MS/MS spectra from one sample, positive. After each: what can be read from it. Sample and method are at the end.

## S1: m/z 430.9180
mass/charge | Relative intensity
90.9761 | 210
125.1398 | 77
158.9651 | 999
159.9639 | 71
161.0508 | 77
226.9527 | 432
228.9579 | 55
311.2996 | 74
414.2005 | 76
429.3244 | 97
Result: Likely inorganic or metal-containing ion. Estimated probability 0.80. RT = 12.3 min

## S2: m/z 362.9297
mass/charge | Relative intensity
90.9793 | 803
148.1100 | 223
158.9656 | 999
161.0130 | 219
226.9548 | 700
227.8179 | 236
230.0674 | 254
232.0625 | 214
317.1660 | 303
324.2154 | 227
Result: Likely inorganic or metal-containing ion. Estimated probability 0.65. RT = 12.3 min

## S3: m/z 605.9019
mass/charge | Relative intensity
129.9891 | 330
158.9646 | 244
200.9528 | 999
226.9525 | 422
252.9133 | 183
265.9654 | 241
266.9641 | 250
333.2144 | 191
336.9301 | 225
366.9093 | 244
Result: Likely inorganic or metal-containing ion. Estimated probability 0.65. RT = 12.3 min

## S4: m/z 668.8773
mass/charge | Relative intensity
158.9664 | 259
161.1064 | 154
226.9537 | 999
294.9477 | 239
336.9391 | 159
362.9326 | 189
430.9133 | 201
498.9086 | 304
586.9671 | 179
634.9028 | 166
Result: Likely inorganic or metal-containing ion. Estimated probability 0.65. RT = 12.3 min

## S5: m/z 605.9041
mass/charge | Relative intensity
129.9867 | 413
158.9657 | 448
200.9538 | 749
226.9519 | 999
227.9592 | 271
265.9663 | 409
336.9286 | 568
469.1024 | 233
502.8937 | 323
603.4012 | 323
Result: Likely inorganic or metal-containing ion. Estimated probability 0.65. RT = 12.3 min

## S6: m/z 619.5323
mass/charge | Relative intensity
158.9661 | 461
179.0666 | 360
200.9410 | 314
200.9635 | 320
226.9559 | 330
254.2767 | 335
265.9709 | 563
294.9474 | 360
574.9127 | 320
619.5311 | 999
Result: Likely inorganic or metal-containing ion. Estimated probability 0.65. RT = 12.4 min

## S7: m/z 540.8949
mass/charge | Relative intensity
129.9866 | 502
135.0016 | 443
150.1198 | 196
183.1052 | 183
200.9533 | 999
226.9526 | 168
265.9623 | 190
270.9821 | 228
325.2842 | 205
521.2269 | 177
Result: Likely inorganic or metal-containing ion. Estimated probability 0.65. RT = 12.4 min

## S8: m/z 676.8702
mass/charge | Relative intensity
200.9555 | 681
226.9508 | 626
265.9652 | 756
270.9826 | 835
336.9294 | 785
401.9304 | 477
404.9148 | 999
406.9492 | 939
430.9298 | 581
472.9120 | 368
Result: Likely inorganic or metal-containing ion. Estimated probability 0.65. RT = 12.4 min

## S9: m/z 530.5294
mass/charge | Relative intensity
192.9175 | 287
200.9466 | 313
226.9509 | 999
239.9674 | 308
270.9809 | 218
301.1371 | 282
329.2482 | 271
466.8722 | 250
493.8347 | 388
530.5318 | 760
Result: Likely inorganic or metal-containing ion. Estimated probability 0.65. RT = 12.4 min

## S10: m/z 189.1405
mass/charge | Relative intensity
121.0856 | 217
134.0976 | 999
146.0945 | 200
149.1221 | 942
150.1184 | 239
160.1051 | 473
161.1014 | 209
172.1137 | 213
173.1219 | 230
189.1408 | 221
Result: Likely formula C12H16N2 ([M+H]+, ion C12H17N2+). Much of the strong signal is not assigned to this ion. RT = 12.5 min

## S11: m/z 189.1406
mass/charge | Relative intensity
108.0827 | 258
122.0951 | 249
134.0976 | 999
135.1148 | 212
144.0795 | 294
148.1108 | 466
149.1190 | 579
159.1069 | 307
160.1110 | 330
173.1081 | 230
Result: Ion formula C12H17N2+; adduct and structure open. This scan alone may not settle the call. RT = 12.5 min

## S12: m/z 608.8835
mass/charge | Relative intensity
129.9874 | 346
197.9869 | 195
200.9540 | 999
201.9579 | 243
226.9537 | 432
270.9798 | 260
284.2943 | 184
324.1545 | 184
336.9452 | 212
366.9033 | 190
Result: Likely inorganic or metal-containing ion. Estimated probability 0.65. RT = 12.5 min

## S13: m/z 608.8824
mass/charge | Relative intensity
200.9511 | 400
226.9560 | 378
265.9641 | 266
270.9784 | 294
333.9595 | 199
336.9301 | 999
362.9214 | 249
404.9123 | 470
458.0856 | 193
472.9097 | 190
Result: Likely inorganic or metal-containing ion. Estimated probability 0.65. RT = 12.6 min

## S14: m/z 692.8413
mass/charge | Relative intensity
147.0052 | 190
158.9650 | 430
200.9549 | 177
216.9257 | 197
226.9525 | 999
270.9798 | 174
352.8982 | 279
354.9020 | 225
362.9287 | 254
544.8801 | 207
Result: Likely inorganic or metal-containing ion. Estimated probability 0.65. RT = 12.6 min

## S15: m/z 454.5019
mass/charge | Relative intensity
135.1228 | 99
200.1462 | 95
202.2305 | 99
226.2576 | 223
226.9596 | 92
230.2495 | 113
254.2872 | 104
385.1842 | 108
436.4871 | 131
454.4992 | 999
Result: Ion formula probably C30H64NO+. RT = 12.6 min

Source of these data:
Organism or sample type: Homo sapiens
Instrument: maXis
Preparation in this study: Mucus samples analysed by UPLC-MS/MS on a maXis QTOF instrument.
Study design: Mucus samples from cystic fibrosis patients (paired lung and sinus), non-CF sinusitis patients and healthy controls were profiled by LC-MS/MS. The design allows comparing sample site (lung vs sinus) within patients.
Material: sinus mucus
Dataset: CF sinusitis samples
